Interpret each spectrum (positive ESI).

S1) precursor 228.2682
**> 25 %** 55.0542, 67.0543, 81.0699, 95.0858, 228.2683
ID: Ion formula probably C15H34N+. The spectrum may be mixed. Elutes at 29 s. Collision energy 50.

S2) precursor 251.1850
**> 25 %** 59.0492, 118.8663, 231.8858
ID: Ion formula probably C12H27O5+. Elutes at 30 s. Collision energy 50.
Possible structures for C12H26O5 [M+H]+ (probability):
30% Tetrapropylene glycol, CC(O)COC(C)COC(C)COC(C)CO
70% something else
Peaks:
59.0492 = C3H7O+

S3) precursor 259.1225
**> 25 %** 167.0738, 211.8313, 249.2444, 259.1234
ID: Ion formula probably C18H15N2+. This scan alone may not settle the call. Elutes at 25 s. Collision energy 50.
Peaks:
259.1234 = precursor
167.0738 = C12H9N+•

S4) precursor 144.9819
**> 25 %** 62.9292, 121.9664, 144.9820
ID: Likely inorganic or metal-containing ion. Elutes at 30 s. Collision energy 50.

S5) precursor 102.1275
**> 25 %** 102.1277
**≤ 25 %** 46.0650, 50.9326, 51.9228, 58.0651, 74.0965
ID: Ion C6H16N+, likely [M+H]+ of C6H15N; structure open. Likely class: Organonitrogen compounds. Elutes at 26 s. Collision energy 50.
Possible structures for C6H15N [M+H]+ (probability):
41% Triethylamine, CCN(CC)CC
26% hexylamine, CCCCCCN
6% methanidyl(pentan-2-yl)azanium, [CH2-][NH2+]C(C)CCC
27% something else
Peaks:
102.1277 = precursor
74.0965 = C4H12N+ loss of C2H4
58.0651 = C3H8N+ loss of C3H8
46.0650 = C2H8N+ loss of C4H8

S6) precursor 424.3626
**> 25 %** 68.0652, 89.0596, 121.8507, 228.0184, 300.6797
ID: Ion formula probably C22H50NO6+. This scan alone may not settle the call. Some main peaks are unassigned, so the spectrum may be mixed. Elutes at 29 s. Collision energy 50.

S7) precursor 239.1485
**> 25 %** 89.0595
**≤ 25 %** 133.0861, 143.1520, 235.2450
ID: [M+H]+ of C10H22O6; best candidate, uncertain: pentaethylene glycol, OCCOCCOCCOCCOCCO. Elutes at 25 s. Collision energy 50.
Possible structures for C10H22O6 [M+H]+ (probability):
52% pentaethylene glycol, OCCOCCOCCOCCOCCO
48% something else
Peaks:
133.0861 = C6H13O3+
89.0595 = C4H9O2+

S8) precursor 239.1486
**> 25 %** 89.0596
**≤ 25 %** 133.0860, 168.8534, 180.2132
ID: [M+H]+ of C10H22O6; best candidate, uncertain: pentaethylene glycol, OCCOCCOCCOCCOCCO. Elutes at 30 s. Collision energy 50.
Possible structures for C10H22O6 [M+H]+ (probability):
52% pentaethylene glycol, OCCOCCOCCOCCOCCO
48% something else
Peaks:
133.0860 = C6H13O3+
89.0596 = C4H9O2+

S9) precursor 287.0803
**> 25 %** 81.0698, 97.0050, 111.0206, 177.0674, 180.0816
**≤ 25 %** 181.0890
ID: Ion C9H21O6P2+, likely [M+H]+ of C9H20O6P2; structure open. Elutes at 28 s. Collision energy 50.
Possible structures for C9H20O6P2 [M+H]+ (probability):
38% CCC1(COP(C)(=O)OC)COP(C)(=O)OC1
62% something else
Peaks:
177.0674 = C7H14O3P+
111.0206 = C2H8O3P+
97.0050 = CH6O3P+
81.0698 = C6H9+

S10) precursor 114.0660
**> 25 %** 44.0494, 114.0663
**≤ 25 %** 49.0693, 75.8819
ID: Ion C4H8N3O+, likely [M+H]+ of C4H7N3O; structure open. Elutes at 26 s. Collision energy 50.
Possible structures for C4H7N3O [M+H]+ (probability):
37% Creatinine, CN1CC(=O)NC1=N
63% something else
Peaks:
114.0663 = precursor
44.0494 = C2H6N+ loss of C2H2N2O

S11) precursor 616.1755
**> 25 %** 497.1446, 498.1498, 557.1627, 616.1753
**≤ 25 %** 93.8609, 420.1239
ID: Formula candidates: C24H36NNaO14P+, score 0.12. Elutes at 30 s. Collision energy 50.

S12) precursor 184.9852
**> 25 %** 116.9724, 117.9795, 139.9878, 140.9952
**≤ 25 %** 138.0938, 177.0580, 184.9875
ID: Likely inorganic or metal-containing ion. Elutes at 26 s. Collision energy 50.

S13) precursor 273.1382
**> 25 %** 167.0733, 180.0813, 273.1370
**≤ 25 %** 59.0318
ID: Ion formula probably C19H17N2+. This scan alone may not settle the call. Elutes at 24 s. Collision energy 50.
Possible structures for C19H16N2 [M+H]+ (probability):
8% N,N'-diphenylbenzenecarboximidamide, c1ccc(N=C(Nc2ccccc2)c2ccccc2)cc1
3% N-(benzhydrylideneamino)aniline, c1ccc(NN=C(c2ccccc2)c2ccccc2)cc1
89% something else
Peaks:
273.1370 = precursor
180.0813 = C13H10N+ loss of C6H7N
167.0733 = C12H9N+•

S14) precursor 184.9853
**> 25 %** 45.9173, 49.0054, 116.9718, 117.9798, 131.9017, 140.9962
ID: Likely inorganic or metal-containing ion. Elutes at 31 s. Collision energy 50.

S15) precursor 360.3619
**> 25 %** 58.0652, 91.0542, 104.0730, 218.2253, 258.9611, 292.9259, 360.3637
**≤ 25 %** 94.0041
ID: [M]+ of C25H46N; a weak lead is Cetalkonium, CCCCCCCCCCCCCCCC[N+](C)(C)Cc1ccccc1 or something close to it. Likely class: Benzene and substituted derivatives. Elutes at 29 s. Collision energy 50.
Possible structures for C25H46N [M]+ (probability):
61% Cetalkonium, CCCCCCCCCCCCCCCC[N+](C)(C)Cc1ccccc1
3% benzyl-(2-ethyltetradecyl)-dimethylazanium, CCCCCCCCCCCCC(CC)C[N+](C)(C)Cc1ccccc1
36% something else
Peaks:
360.3637 = precursor
91.0542 = C7H7+
58.0652 = C3H8N+

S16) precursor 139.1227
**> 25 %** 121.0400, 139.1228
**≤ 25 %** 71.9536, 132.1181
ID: Ion formula probably C8H15N2+. The spectrum may be mixed. Elutes at 26 s. Collision energy 50.

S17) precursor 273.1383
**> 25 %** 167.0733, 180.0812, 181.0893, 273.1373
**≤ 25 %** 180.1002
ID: Ion formula probably C19H17N2+. Elutes at 29 s. Collision energy 50.
Peaks:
273.1373 = precursor
181.0893 = C13H11N+•
180.0812 = C13H10N+ loss of C6H7N
167.0733 = C12H9N+•

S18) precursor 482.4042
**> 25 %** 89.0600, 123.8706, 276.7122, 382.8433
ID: The ion is C25H56NO7+. This scan alone may not settle the call. Some main peaks are unassigned, so the spectrum may be mixed. Elutes at 24 s. Collision energy 50.

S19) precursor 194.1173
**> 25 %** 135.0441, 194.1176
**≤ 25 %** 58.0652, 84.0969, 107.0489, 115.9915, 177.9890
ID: Neutral losses: C3H9N to 135.0441. Small ions: 107.0489 C7H7O+, 58.0652 C3H8N+. Elutes at 32 s. Collision energy 50.

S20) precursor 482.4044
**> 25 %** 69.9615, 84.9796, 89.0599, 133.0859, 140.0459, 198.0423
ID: Ion C25H56NO7+, likely [M+NH4]+ of C25H52O7; structure open. Likely class: Organooxygen compounds. This scan alone may not settle the call. Elutes at 29 s. Collision energy 50.
Possible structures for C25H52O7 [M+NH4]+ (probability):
46% CCCCCCCCCCCCCOCCOCCOCCOCCOCCOCCO
3% CC(C)CCCCCCCCCCOCCOCCOCCOCCOCCOCCO
51% something else
Peaks:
140.0459 = C7H8O3+•

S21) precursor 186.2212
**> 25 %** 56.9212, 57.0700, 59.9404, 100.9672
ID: Ion formula probably C12H28N+. Some main peaks are unassigned, so the spectrum may be mixed. The spectrum may be mixed. Elutes at 24 s. Collision energy 50.

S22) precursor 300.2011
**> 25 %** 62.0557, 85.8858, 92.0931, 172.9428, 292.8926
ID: The ion is C12H30NO7+. This scan alone may not settle the call. Some main peaks are unassigned, so the spectrum may be mixed. Elutes at 27 s. Collision energy 50.

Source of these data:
Organism: Homo sapiens (uninfected)
Mass spectrometer: Thermo Orbitrap Exploris 240
Sample: material: red blood cells; health: uninfected; treatment: vehicle (DMSO); time: 8 h; chromatography: HILIC; Atlantis Premier BEH Z-HILIC (100 x 2.1mm, 1.7um)
Project: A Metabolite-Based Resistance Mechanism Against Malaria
